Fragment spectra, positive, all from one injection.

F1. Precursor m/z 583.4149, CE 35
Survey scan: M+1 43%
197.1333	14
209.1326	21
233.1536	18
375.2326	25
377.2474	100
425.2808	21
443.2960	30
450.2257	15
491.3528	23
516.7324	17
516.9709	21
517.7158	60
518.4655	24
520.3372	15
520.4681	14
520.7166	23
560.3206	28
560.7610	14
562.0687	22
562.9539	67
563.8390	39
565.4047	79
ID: Best ion formula, uncertain: C40H55O3+. Much of the strong signal is not assigned to this ion. RT 6004 s.

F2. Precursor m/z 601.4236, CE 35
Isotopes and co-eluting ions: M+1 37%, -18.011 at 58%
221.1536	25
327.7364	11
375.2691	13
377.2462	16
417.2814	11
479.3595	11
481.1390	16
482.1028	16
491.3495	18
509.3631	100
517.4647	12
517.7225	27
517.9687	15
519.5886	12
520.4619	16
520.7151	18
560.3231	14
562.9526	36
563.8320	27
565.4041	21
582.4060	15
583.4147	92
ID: Best ion formula, uncertain: C40H57O4+. Estimated probability 0.69. RT 6062 s.
Chance of each structure for C40H56O4 [M+H]+: 9'-cis-neoxanthin, CC(C=C=C1C(C)(C)CC(O)CC1(C)O)=CC=CC(C)=CC=CC=C(C)C=CC=C(C)C=CC12OC1(C)CC(O)CC2(C)C 0.24 | violaxanthin, CC(C=CC=C(C)C=CC12OC1(C)CC(O)CC2(C)C)=CC=CC=C(C)C=CC=C(C)C=CC12OC1(C)CC(O)CC2(C)C 0.09 | Capsanthin-3,6-epoxide, CC(C=CC=C(C)C=CC(=O)C1(C)CC(O)CC1(C)C)=CC=CC=C(C)C=CC=C(C)C=CC12OC(CC1(C)C)CC2(C)O 0.04 | none of these 0.63

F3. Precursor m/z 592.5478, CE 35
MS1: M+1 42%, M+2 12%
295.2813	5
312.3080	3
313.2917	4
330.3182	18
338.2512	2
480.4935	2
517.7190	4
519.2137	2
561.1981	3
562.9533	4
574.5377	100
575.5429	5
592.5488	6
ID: Likely inorganic or metal-containing ion. Estimated probability 0.80. RT 6073 s.

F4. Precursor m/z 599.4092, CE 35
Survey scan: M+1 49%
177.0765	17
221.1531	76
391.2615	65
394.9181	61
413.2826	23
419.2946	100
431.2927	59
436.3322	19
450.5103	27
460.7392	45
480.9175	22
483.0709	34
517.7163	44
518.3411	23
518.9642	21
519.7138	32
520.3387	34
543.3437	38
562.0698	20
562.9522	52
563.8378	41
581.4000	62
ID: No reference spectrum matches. Ranked ion formulas (unconfirmed): C40H55O4+, score 0.71. If right, neutral C40H54O4, [M+H]+. Assuming C40H55O4+: main product ions: 581.4000 C40H53O3+, 419.2946 C29H39O2+, 391.2615 C27H35O2+, 221.1531 C14H21O2+. Mass differences fit H2O to 581.4000. RT 6191 s.

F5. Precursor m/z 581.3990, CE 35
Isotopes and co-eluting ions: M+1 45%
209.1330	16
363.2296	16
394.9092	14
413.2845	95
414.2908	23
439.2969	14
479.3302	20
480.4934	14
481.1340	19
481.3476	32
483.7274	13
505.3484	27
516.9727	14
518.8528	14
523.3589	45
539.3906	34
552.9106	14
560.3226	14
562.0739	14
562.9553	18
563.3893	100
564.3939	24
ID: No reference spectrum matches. Ranked ion formulas (unconfirmed): C40H53O3+, score 0.88. If right, neutral C40H52O3, [M+H]+. Assuming C40H53O3+: fragments: 563.3893 C40H51O2+, 413.2845 C30H37O+. Mass differences fit H2O to 563.3893, C2H2O to 539.3906. RT 5980 s.

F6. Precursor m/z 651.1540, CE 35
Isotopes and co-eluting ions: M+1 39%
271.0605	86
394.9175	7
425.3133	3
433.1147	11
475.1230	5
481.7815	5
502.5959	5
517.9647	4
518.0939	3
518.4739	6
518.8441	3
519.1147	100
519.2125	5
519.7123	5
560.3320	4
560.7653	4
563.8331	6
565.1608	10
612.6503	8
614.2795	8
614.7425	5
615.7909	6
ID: Best ion formula, uncertain: C29H31O17+. The call may need more than this one scan. Estimated probability 0.64. RT 5875 s.

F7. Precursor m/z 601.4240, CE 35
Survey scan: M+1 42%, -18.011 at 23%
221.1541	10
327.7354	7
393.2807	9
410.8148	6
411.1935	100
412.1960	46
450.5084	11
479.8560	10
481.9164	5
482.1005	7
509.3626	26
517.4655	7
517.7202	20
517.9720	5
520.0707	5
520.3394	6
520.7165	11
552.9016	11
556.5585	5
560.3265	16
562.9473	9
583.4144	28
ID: Best ion formula, uncertain: C40H57O4+. Much of the strong signal is not assigned to this ion. RT 6096 s.

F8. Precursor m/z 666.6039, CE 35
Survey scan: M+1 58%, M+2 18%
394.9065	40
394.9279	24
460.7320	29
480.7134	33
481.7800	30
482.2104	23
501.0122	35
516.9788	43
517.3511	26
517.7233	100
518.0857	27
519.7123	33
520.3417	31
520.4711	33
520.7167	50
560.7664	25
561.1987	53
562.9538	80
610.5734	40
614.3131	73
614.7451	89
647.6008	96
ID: Likely inorganic or metal-containing ion. Estimated probability 0.65. RT 6169 s.

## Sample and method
Listed for the study as a whole: Petroselinum crispum, blank sample
Instrument: LTQ-FT (Thermo Fisher Scientific)
This injection: treatment: cultivation shelf grown; cultivar: Paramount; organism: Petroselinum crispum
Project: LC-MS analysis of parsley
Accession: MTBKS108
